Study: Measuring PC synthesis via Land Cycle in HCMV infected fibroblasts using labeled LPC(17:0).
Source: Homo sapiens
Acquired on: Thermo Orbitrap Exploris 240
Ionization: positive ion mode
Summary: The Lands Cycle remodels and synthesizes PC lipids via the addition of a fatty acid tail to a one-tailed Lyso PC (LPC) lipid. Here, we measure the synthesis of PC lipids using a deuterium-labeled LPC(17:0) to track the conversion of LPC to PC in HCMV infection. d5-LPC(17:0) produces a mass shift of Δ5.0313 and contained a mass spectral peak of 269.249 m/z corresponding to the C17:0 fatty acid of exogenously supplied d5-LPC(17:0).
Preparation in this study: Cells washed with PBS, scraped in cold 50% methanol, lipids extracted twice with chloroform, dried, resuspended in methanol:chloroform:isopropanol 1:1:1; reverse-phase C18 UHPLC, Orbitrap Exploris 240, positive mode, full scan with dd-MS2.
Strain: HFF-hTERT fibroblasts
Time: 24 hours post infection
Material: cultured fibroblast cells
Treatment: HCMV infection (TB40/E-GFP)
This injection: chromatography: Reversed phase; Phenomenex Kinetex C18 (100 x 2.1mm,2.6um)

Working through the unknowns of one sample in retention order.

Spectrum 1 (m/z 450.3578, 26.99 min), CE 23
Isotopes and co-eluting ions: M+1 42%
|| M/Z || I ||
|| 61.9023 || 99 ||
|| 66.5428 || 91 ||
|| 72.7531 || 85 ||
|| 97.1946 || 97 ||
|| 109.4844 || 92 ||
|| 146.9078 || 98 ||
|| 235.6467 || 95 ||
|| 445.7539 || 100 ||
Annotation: Tentative composition C27H48NO4+. Much of the strong signal is not assigned to this ion.

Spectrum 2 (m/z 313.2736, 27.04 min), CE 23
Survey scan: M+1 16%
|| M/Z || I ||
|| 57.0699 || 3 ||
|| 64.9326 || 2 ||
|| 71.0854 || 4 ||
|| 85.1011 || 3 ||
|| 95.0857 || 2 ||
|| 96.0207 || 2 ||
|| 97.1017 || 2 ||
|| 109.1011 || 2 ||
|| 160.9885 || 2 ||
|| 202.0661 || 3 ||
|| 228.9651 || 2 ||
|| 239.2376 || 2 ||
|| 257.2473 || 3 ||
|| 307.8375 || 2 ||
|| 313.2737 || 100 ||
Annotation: Tentatively the lipid MG 16:0 (C19H38O4, [M+H-H2O]+). Confidence 0.60.
Assigned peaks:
- 57.0699 C4H9+
- 71.0854 C5H11+
- 85.1011 C6H13+
- 95.0857 C7H11+
- 97.1017 C7H13+
- 109.1011 C8H13+
- 239.2376 C16H31O+
- 257.2473 C16H33O2+
- 313.2737 C19H37O3+ (precursor)

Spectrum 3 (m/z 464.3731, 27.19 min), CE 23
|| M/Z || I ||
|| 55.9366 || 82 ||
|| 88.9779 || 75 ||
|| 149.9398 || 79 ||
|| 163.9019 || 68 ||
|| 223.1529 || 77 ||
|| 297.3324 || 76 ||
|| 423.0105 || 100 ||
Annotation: Tentative composition C28H50NO4+. Much of the strong signal is not assigned to this ion. The spectrum may be mixed.

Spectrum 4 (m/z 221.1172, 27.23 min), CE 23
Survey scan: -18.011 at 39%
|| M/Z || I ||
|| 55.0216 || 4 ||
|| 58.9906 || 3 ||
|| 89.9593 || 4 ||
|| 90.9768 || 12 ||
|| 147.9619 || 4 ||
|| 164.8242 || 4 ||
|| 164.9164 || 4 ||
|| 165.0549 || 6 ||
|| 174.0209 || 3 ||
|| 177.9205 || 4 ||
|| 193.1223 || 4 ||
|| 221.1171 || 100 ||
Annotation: Tentative composition C13H17O3+. May be an in-source fragment.

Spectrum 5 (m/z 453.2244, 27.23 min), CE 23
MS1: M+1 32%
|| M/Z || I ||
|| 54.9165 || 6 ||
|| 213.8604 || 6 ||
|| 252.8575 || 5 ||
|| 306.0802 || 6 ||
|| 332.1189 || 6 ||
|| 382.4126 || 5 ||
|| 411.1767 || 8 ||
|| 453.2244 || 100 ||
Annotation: Tentative composition C25H34NaO6+.

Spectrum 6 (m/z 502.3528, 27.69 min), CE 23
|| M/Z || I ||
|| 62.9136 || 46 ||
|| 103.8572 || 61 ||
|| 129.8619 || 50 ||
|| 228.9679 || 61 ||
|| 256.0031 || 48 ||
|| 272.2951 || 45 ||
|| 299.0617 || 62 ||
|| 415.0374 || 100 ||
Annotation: Reads as siloxane background ion. This scan alone may not settle the call. Confidence 0.93. The spectrum may be mixed.

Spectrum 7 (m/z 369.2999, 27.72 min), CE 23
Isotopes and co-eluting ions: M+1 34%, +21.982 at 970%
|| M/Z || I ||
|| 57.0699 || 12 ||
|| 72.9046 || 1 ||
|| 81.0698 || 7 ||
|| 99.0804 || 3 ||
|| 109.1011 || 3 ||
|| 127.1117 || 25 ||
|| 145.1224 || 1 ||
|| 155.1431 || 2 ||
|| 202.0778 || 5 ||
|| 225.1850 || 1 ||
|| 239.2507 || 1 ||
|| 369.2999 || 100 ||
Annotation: Tentative composition C22H41O4+.
Assigned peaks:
- 57.0699 C4H9+
- 81.0698 C6H9+
- 99.0804 C6H11O+
- 109.1011 C8H13+
- 127.1117 C8H15O+
- 145.1224 C8H17O2+
- 155.1431 C10H19O+
- 225.1850 C14H25O2+
- 369.2999 C22H41O4+ (precursor)

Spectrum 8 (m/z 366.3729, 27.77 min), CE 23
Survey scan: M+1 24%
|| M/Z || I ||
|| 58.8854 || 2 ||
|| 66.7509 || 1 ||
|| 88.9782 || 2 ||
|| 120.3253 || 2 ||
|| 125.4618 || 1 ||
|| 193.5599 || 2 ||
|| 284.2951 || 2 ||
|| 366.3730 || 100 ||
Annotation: The ion is C24H48NO+. This scan alone may not settle the call.

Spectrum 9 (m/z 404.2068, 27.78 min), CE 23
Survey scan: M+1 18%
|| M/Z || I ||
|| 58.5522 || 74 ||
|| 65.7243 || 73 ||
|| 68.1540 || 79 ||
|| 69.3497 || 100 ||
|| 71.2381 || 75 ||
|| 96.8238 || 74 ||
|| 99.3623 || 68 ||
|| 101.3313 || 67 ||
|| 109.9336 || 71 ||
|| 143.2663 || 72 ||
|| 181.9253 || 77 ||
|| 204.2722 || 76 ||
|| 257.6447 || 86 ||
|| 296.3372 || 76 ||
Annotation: Tentative composition C22H30NO6+. This scan alone may not settle the call. Much of the strong signal is not assigned to this ion.

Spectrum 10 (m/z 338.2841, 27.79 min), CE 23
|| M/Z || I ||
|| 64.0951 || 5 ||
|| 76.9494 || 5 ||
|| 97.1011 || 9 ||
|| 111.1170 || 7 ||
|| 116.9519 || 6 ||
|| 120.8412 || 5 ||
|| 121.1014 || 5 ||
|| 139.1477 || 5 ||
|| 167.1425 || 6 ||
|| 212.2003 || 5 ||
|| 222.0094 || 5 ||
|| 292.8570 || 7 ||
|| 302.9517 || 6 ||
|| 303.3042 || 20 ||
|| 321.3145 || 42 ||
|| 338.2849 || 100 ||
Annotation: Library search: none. Formula: undetermined. The spectrum may be mixed.

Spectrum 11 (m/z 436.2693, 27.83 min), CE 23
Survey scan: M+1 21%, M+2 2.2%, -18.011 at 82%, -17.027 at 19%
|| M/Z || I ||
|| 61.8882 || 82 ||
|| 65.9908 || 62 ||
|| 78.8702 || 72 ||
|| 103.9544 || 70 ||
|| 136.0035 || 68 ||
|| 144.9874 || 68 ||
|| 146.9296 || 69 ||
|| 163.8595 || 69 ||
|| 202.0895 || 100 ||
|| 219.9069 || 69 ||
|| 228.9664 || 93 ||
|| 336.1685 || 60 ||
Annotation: Tentative composition C24H38NO6+. This scan alone may not settle the call. Much of the strong signal is not assigned to this ion.

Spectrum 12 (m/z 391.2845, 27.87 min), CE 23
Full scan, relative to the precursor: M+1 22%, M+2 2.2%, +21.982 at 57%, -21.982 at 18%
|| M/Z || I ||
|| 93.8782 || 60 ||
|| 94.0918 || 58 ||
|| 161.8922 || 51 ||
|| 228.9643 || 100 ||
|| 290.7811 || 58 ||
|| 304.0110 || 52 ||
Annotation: Tentative composition C24H39O4+. Another ion of the same compound would help confirm this. Much of the strong signal is not assigned to this ion.

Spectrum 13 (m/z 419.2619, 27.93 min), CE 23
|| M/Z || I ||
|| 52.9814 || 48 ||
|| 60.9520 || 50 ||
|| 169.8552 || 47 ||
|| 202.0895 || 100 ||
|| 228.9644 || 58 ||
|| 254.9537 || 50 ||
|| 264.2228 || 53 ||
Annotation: Tentative composition C24H36NO5+. What was isolated is the M+1 isotope of that ion. The spectrum may be mixed.

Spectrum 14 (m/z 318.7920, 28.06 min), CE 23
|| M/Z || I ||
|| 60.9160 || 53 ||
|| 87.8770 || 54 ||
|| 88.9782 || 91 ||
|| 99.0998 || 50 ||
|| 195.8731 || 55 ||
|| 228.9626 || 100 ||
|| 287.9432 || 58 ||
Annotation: Reads as inorganic or metal-containing ion. Confidence 0.65.

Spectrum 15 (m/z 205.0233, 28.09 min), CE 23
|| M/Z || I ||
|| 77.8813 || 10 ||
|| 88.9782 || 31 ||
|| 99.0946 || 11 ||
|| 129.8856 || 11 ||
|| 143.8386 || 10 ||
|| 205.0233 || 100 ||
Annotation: Reads as inorganic or metal-containing ion. Confidence 0.65. The spectrum may be mixed.

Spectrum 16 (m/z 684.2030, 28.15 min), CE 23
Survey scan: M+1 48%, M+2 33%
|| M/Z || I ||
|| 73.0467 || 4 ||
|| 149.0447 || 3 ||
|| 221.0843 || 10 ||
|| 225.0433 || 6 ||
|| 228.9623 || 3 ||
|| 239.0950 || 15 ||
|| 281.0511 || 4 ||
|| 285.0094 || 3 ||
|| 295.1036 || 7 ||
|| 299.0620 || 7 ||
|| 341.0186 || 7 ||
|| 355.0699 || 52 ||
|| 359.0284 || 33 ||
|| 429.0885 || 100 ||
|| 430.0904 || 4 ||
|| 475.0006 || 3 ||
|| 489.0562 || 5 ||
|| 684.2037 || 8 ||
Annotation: Reads as siloxane background ion. Confidence 0.95.
